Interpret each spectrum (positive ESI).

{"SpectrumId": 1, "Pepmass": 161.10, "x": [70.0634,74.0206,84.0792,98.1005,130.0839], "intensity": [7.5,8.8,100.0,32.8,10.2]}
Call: Reads as inorganic or metal-containing ion. This scan alone may not settle the call. Estimated probability 0.78. The spectrum may be mixed. Eluted at 1.0 min.

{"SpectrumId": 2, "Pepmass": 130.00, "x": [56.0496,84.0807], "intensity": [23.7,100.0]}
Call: Reads as inorganic or metal-containing ion. This scan alone may not settle the call. Estimated probability 0.78. Eluted at 1.0 min.

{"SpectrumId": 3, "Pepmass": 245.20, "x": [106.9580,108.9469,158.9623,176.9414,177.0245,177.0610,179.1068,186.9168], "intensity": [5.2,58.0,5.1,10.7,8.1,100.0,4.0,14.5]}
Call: Reads as inorganic or metal-containing ion. This scan alone may not settle the call. Estimated probability 0.78. Eluted at 1.0 min.

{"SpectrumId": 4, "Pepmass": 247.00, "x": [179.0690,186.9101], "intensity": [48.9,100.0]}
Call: Reads as inorganic or metal-containing ion. This scan alone may not settle the call. Estimated probability 0.78. Eluted at 1.0 min.

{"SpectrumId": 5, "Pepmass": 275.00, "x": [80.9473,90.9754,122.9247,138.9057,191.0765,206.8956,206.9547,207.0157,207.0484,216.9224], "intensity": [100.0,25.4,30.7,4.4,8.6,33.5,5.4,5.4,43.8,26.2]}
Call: Reads as inorganic or metal-containing ion. Estimated probability 0.80. Eluted at 1.0 min.

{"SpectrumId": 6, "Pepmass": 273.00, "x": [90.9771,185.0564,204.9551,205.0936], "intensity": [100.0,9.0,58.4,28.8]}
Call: Reads as inorganic or metal-containing ion. Estimated probability 0.80. Eluted at 1.0 min.

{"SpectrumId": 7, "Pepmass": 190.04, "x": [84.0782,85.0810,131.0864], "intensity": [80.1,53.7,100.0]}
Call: Reads as inorganic or metal-containing ion. This scan alone may not settle the call. Estimated probability 0.78. Eluted at 1.0 min.

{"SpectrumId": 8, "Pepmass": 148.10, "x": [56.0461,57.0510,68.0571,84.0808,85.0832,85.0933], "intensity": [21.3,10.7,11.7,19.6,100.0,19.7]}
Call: Reads as inorganic or metal-containing ion. This scan alone may not settle the call. Estimated probability 0.78. Eluted at 1.0 min.

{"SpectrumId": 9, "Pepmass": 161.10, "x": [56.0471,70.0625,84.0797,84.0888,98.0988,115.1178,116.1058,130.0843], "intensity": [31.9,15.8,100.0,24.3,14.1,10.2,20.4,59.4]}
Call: Reads as inorganic or metal-containing ion. This scan alone may not settle the call. Estimated probability 0.78. Eluted at 1.0 min.

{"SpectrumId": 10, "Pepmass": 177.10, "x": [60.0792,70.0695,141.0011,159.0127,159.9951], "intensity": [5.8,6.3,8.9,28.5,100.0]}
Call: Reads as inorganic or metal-containing ion. This scan alone may not settle the call. Estimated probability 0.78. Eluted at 1.0 min.

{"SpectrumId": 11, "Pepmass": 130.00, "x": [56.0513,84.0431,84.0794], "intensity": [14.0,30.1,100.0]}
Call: Reads as inorganic or metal-containing ion. This scan alone may not settle the call. Estimated probability 0.78. Eluted at 1.0 min.

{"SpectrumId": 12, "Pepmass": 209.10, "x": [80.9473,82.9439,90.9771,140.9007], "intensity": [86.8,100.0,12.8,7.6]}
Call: Reads as inorganic or metal-containing ion. Estimated probability 0.80. Eluted at 1.0 min.

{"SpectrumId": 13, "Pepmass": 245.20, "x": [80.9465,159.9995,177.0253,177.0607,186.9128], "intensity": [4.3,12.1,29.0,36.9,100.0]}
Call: Reads as inorganic or metal-containing ion. This scan alone may not settle the call. Estimated probability 0.78. Eluted at 1.0 min.

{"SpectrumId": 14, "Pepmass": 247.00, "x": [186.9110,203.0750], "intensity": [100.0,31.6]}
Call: Reads as inorganic or metal-containing ion. This scan alone may not settle the call. Estimated probability 0.78. Eluted at 1.0 min.

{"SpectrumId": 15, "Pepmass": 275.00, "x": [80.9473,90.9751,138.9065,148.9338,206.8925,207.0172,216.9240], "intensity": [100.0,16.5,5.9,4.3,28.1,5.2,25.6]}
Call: Reads as inorganic or metal-containing ion. Estimated probability 0.80. Eluted at 1.0 min.

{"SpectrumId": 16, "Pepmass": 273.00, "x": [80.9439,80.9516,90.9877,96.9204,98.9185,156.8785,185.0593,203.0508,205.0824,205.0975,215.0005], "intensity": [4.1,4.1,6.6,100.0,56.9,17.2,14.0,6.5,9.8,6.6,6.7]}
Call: Reads as inorganic or metal-containing ion. Estimated probability 0.80. Eluted at 1.0 min.

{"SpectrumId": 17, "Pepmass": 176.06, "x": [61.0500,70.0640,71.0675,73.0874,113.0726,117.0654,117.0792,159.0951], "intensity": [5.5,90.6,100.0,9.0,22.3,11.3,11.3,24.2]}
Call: Reads as inorganic or metal-containing ion. This scan alone may not settle the call. Estimated probability 0.78. Eluted at 1.0 min.

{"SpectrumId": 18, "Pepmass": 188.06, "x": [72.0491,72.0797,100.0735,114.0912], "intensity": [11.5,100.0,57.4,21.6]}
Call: Reads as inorganic or metal-containing ion. This scan alone may not settle the call. Estimated probability 0.78. Eluted at 1.0 min.

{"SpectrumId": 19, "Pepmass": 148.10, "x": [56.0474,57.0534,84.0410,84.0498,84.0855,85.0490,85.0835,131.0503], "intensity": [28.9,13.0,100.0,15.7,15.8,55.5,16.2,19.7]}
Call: Reads as inorganic or metal-containing ion. This scan alone may not settle the call. Estimated probability 0.75. Eluted at 1.1 min.

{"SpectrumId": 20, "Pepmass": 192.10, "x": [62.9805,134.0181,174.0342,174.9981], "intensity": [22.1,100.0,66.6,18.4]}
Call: Reads as inorganic or metal-containing ion. This scan alone may not settle the call. Estimated probability 0.78. Eluted at 1.1 min.

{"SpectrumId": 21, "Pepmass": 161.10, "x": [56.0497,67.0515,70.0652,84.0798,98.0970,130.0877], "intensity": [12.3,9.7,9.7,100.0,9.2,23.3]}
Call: Reads as inorganic or metal-containing ion. This scan alone may not settle the call. Estimated probability 0.78. Eluted at 1.1 min.

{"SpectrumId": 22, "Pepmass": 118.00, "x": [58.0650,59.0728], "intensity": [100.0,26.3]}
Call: Reads as inorganic or metal-containing ion. This scan alone may not settle the call. Estimated probability 0.78. Eluted at 1.1 min.

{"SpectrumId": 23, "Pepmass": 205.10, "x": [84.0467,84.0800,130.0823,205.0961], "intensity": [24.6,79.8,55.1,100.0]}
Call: Reads as inorganic or metal-containing ion. This scan alone may not settle the call. Estimated probability 0.78. Eluted at 1.1 min.

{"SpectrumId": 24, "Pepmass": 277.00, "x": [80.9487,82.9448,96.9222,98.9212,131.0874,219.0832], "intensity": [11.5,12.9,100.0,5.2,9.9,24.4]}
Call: Reads as inorganic or metal-containing ion. Estimated probability 0.80. Eluted at 1.1 min.

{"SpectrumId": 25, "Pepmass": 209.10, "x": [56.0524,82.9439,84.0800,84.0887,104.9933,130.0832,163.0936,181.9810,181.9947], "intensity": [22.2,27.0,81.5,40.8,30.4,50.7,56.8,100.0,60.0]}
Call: Reads as inorganic or metal-containing ion. This scan alone may not settle the call. Estimated probability 0.78. Eluted at 1.1 min.

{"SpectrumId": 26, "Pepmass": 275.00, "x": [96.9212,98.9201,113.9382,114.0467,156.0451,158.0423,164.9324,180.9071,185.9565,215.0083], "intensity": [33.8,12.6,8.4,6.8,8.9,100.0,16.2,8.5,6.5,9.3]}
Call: Reads as inorganic or metal-containing ion. This scan alone may not settle the call. Estimated probability 0.78. Eluted at 1.1 min.

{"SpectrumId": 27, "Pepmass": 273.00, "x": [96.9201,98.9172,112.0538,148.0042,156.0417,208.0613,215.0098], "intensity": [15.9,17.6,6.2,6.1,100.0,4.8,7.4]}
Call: Reads as inorganic or metal-containing ion. This scan alone may not settle the call. Estimated probability 0.78. Eluted at 1.1 min.

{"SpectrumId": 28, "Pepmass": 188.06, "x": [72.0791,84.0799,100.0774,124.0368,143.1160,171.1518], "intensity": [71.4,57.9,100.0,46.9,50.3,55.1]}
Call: Reads as inorganic or metal-containing ion. This scan alone may not settle the call. Estimated probability 0.78. Eluted at 1.1 min.

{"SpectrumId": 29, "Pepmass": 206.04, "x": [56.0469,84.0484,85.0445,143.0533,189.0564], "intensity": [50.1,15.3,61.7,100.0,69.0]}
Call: Reads as inorganic or metal-containing ion. This scan alone may not settle the call. Estimated probability 0.78. Eluted at 1.1 min.

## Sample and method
Species: Mus musculus
Acquired on: ABI Sciex 5600 TripleTOF
Preparation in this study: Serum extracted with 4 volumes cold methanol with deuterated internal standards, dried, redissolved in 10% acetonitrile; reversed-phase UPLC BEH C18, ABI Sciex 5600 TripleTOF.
Run details: treatment: none (chow diet); genotype: Ahr knockout (Ahr-/-); material: serum; chromatography: Reversed phase; ACQUITY UPLC BEH C18 (100 x 2.1mm,1.7um)
Study: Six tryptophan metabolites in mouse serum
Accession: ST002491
